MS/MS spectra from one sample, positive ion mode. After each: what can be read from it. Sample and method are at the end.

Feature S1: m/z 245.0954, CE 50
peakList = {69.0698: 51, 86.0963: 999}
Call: Ion C10H17N2O3S+, likely [M+H]+ of C10H16N2O3S; structure open. Class: Carboxylic acids and derivatives. Estimated probability 0.76. The spectrum may be mixed. Retention time: 100 s.
Possible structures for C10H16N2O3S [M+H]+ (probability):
15% Cyclo(L-Pro-OMet), C[S+]([O-])CCC1NC(=O)C2CCCN2C1=O
85% something else
Peak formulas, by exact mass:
86.0963: C5H12N+ (C5H5NO3S lost)
69.0698: C5H9+ (C5H8N2O3S lost)

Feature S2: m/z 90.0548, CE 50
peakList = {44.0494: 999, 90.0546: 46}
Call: Ion C3H8NO2+, likely [M+H]+ of C3H7NO2; structure open. Estimated probability 0.83. Retention time: 101 s.
Possible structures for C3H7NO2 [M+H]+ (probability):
34% Alanine, CC(N)C(=O)O
3% Sarcosine, CNCC(=O)O
3% beta-Alanine, NCCC(=O)O
60% something else
Peak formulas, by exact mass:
90.0546: C3H8NO2+ precursor
44.0494: C2H6N+ (CH2O2 lost)

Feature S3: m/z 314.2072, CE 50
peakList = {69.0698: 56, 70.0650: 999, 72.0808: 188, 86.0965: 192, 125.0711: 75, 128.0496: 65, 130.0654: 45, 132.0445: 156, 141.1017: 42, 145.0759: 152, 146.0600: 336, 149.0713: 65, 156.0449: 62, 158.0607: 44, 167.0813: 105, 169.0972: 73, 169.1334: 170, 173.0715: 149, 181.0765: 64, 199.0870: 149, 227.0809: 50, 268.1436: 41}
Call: Tentatively Pro-Val-Val, CC(C)C(NC(=O)C(NC(=O)C1CCCN1)C(C)C)C(=O)O or a related isomer (C15H27N3O4, [M+H]+). This scan alone may not settle the call. Estimated probability 0.61. The spectrum may be mixed. Retention time: 101 s.
Possible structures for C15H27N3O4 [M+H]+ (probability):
61% Pro-Val-Val, CC(C)C(NC(=O)C(NC(=O)C1CCCN1)C(C)C)C(=O)O
39% something else
Peak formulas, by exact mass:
169.1334: C9H17N2O+ (C6H11NO3 lost)
169.0972: C8H13N2O2+ (C7H15NO2 lost)
167.0813: C8H11N2O2+ (C7H17NO2 lost)
158.0607: C10H8NO+ (C5H20N2O3 lost)
156.0449: C10H6NO+ (C5H22N2O3 lost)
149.0713: C8H9N2O+ (C7H19NO3 lost)
146.0600: C9H8NO+ (C6H20N2O3 lost)
145.0759: C9H9N2+ (C6H19NO4 lost)
141.1017: C7H13N2O+ (C8H15NO3 lost)
132.0445: C8H6NO+ (C7H22N2O3 lost)
130.0654: C9H8N+ (C6H20N2O4 lost)
128.0496: C9H6N+ (C6H22N2O4 lost)
125.0711: C6H9N2O+ (C9H19NO3 lost)
86.0965: C5H12N+
72.0808: C4H10N+
70.0650: C4H8N+
69.0698: C5H9+

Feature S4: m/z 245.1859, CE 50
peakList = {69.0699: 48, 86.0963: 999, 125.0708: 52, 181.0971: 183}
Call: Tentatively H-Leu-Ile-OH, CCC(C)C(NC(=O)C(N)CC(C)C)C(=O)O or a related isomer (C12H24N2O3, [M+H]+). Estimated probability 0.57. Retention time: 103 s.
Peak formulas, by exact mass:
125.0708: C6H9N2O+ (C6H16O2 lost)
86.0963: C5H12N+ (C7H13NO3 lost)
69.0699: C5H9+ (C7H16N2O3 lost)

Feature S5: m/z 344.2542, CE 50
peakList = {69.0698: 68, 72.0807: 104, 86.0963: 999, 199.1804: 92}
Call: Tentatively Leu-Ile-Val, CCC(C)C(NC(=O)C(N)CC(C)C)C(=O)NC(C(=O)O)C(C)C or a related isomer (C17H33N3O4, [M+H]+). Estimated probability 0.52. Retention time: 103 s.
Possible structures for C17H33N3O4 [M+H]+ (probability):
18% Ile-Ile-Val, CCC(C)C(N)C(=O)NC(C(=O)NC(C(=O)O)C(C)C)C(C)CC
7% Leu-Ile-Val, CCC(C)C(NC(=O)C(N)CC(C)C)C(=O)NC(C(=O)O)C(C)C
7% Ile-Leu-Val, CCC(C)C(N)C(=O)NC(CC(C)C)C(=O)NC(C(=O)O)C(C)C
5% Leu-Leu-Val, CC(C)CC(N)C(=O)NC(CC(C)C)C(=O)NC(C(=O)O)C(C)C
63% something else
Peak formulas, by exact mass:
199.1804: C11H23N2O+ (C6H11NO3 lost)
86.0963: C5H12N+
72.0807: C4H10N+
69.0698: C5H9+

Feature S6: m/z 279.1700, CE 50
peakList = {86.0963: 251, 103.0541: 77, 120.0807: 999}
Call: Tentatively H-Phe-Leu-OH, CC(C)CC(NC(=O)C(N)Cc1ccccc1)C(=O)O or a related isomer (C15H22N2O3, [M+H]+). Class: Carboxylic acids and derivatives. Estimated probability 0.55. Retention time: 103 s.
Peak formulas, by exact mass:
120.0807: C8H10N+ (C7H13NO3 lost)
103.0541: C8H7+ (C7H16N2O3 lost)
86.0963: C5H12N+ (C10H11NO3 lost)

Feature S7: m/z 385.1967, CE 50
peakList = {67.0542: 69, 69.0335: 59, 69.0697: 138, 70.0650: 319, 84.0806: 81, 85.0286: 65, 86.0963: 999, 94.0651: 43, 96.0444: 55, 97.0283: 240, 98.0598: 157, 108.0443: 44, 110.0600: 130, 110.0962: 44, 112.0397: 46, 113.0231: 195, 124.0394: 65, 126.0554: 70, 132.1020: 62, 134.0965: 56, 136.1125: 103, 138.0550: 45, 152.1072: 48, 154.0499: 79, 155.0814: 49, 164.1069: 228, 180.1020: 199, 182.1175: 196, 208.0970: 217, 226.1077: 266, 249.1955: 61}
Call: Precursor loses C8H13NO5 to 182.1175. Ranked ion formulas (unconfirmed): C18H29N2O7+, score 0.80. If right, neutral C18H28N2O7, [M+H]+. Assuming C18H29N2O7+: main product ions: 249.1955 C15H25N2O+, 226.1077 C11H16NO4+, 208.0970 C11H14NO3+, 182.1175 C10H16NO2+, 180.1020 C10H14NO2+, 164.1069 C10H14NO+, 155.0814 C7H11N2O2+, 154.0499 C7H8NO3+, 152.1072 C9H14NO+, 138.0550 C7H8NO2+, 136.1125 C9H14N+, 134.0965 C9H12N+, 132.1020 C6H14NO2+, 126.0554 C6H8NO2+, 124.0394 C6H6NO2+, 113.0231 C5H5O3+, 112.0397 C5H6NO2+, 110.0962 C7H12N+, 110.0600 C6H8NO+, 108.0443 C6H6NO+, 98.0598 C5H8NO+, 97.0283 C5H5O2+, 96.0444 C5H6NO+, 94.0651 C6H8N+, 86.0963 C5H12N+, 85.0286 C4H5O2+, 84.0806 C5H10N+, 70.0650 C4H8N+, 69.0697 C5H9+, 69.0335 C4H5O+, 67.0542 C5H7+. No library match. Retention time: 104 s.

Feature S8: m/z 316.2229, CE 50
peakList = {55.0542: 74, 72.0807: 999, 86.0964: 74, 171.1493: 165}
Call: [M+H]+ of C15H29N3O4; probably CC(C)C(N)C(=O)NC(C(=O)NC(C(=O)O)C(C)C)C(C)C or a near isomer. Estimated probability 0.77. Retention time: 104 s.
Possible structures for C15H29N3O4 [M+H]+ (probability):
77% CC(C)C(N)C(=O)NC(C(=O)NC(C(=O)O)C(C)C)C(C)C
23% something else
Peak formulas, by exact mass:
171.1493: C9H19N2O+ (C6H11NO3 lost)
86.0964: C5H12N+
72.0807: C4H10N+
55.0542: C4H7+

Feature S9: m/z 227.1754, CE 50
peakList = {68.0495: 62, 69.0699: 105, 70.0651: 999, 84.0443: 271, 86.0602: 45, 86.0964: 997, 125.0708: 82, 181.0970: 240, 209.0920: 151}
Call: Ion C12H23N2O2+, likely [M+H]+ of C12H22N2O2; structure open. Estimated probability 0.75. The spectrum may be mixed. Retention time: 105 s.
Peak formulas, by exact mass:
125.0708: C6H9N2O+ (C6H14O lost)
86.0964: C5H12N+ (C7H11NO2 lost)
86.0602: C4H8NO+ (C8H15NO lost)
84.0443: C4H6NO+ (C8H17NO lost)
70.0651: C4H8N+ (C8H15NO2 lost)
69.0699: C5H9+ (C7H14N2O2 lost)
68.0495: C4H6N+ (C8H17NO2 lost)

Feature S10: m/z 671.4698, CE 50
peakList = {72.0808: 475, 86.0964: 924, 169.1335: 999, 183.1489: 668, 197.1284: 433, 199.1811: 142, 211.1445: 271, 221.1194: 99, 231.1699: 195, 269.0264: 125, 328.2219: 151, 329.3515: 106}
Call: Ranked ion formulas (unconfirmed): C33H63N6O8+, score 0.63. If right, neutral C33H62N6O8, [M+H]+. Assuming C33H63N6O8+: fragment formulas: 329.3515 C20H45N2O+, 269.0264 C7H5N6O6+, 231.1699 C11H23N2O3+, 211.1445 C11H19N2O2+, 199.1811 C11H23N2O+, 197.1284 C10H17N2O2+, 183.1489 C10H19N2O+, 169.1335 C9H17N2O+, 86.0964 C5H12N+, 72.0808 C4H10N+. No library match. Retention time: 105 s.

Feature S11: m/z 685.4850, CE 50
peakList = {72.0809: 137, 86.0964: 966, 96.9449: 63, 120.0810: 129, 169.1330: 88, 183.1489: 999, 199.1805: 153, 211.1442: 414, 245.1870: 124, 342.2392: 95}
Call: Small ions: 169.1330 C9H17N2O+, 120.0810 C8H10N+, 86.0964 C5H12N+, 72.0809 C4H10N+. Ranked ion formulas (unconfirmed): C34H65N6O8+, score 0.33; C33H69N2O12+, score 0.27. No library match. Retention time: 105 s.

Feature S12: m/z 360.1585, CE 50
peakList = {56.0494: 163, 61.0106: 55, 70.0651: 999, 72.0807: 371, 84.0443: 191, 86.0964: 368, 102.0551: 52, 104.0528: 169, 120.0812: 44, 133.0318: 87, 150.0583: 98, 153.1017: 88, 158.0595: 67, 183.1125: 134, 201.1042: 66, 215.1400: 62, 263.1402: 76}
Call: Ion C15H26N3O5S+, likely [M+H]+ of C15H25N3O5S; structure open. Estimated probability 0.71. Retention time: 106 s.
Peak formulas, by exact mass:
183.1125: C9H15N2O2+ (C6H11NO3S lost)
158.0595: C10H8NO+
153.1017: C8H13N2O+
150.0583: C5H12NO2S+
133.0318: C5H9O2S+
120.0812: C8H10N+
104.0528: C4H10NS+
102.0551: C4H8NO2+
86.0964: C5H12N+
84.0443: C4H6NO+
72.0807: C4H10N+
70.0651: C4H8N+
61.0106: C2H5S+
56.0494: C3H6N+

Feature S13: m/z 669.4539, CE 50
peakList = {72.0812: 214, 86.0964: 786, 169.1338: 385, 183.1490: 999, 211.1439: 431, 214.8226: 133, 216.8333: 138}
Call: Ion formula probably C33H61N6O8+. Estimated probability 0.72. Retention time: 106 s.
Peak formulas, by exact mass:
211.1439: C11H19N2O2+
183.1490: C10H19N2O+
169.1338: C9H17N2O+
86.0964: C5H12N+
72.0812: C4H10N+

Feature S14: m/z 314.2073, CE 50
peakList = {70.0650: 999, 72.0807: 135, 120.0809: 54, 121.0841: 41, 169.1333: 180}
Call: Tentatively Pro-Val-Val, CC(C)C(NC(=O)C(NC(=O)C1CCCN1)C(C)C)C(=O)O or a related isomer (C15H27N3O4, [M+H]+). Estimated probability 0.67. Retention time: 106 s.
Possible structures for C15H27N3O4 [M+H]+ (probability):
67% Pro-Val-Val, CC(C)C(NC(=O)C(NC(=O)C1CCCN1)C(C)C)C(=O)O
33% something else
Peak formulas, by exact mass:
169.1333: C9H17N2O+ (C6H11NO3 lost)
120.0809: C8H10N+ (C7H18N2O4 lost)
72.0807: C4H10N+
70.0650: C4H8N+

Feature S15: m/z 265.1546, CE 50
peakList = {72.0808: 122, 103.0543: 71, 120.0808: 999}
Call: [M+H]+ of C14H20N2O3; probably Phenylalanylvaline, CC(C)C(NC(=O)C(N)Cc1ccccc1)C(=O)O or a near isomer. Class: Carboxylic acids and derivatives. Estimated probability 0.79. Retention time: 107 s.
Possible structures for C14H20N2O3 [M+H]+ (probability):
79% Phenylalanylvaline, CC(C)C(NC(=O)C(N)Cc1ccccc1)C(=O)O
21% something else
Peak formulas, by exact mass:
120.0808: C8H10N+ (C6H11NO3 lost)
103.0543: C8H7+ (C6H14N2O3 lost)
72.0808: C4H10N+ (C10H11NO3 lost)

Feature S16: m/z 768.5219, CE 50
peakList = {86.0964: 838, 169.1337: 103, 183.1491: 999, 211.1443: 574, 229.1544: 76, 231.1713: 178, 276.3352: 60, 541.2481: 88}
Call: Small ions: 169.1337 C9H17N2O+, 86.0964 C5H12N+. No formula scored well. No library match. Retention time: 107 s.

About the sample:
Species: Escherichia coli
Mass spectrometer: Thermo Orbitrap Exploris 240
Material: culture supernatant
Strain: clinical isolate
Dose: 4x MIC
Time: 2 h
Study: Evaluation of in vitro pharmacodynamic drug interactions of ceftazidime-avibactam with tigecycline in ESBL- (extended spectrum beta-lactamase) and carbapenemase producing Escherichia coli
